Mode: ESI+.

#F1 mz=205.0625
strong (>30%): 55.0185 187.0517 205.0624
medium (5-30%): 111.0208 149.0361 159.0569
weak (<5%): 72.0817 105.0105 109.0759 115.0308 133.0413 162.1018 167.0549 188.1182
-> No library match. Tentative formulas, best first: C8H14O4P+ (75% of fragment height); C9H14ClO3+ (75% of fragment height); C13H10NaO+ (56% of fragment height). Neutral losses: H2O to 187.0517. By mass alone: 55.0185 C3H3O+. RT = 14.7 min

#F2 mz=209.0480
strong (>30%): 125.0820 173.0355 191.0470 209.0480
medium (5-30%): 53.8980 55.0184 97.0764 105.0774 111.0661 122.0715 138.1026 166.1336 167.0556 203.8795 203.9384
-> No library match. No confident formula. By mass alone: 122.0715 C6H8N3+, 111.0661 C4H7N4+, 97.0764 C5H9N2+, 55.0184 C3H3O+. RT = 14.7 min

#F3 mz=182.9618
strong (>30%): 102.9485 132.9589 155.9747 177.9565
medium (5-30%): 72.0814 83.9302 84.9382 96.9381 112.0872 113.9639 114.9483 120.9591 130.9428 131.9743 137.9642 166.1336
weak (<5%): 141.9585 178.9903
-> Reads as inorganic or metal-containing ion. Estimated probability 0.80. RT = 14.7 min

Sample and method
MS platform: Q Exactive HF
Run type: blank
Title: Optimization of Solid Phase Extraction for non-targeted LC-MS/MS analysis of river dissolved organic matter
Keywords: DOM, River, Non-targeted metabolomics, SPE, LC-MS/MS
Accession: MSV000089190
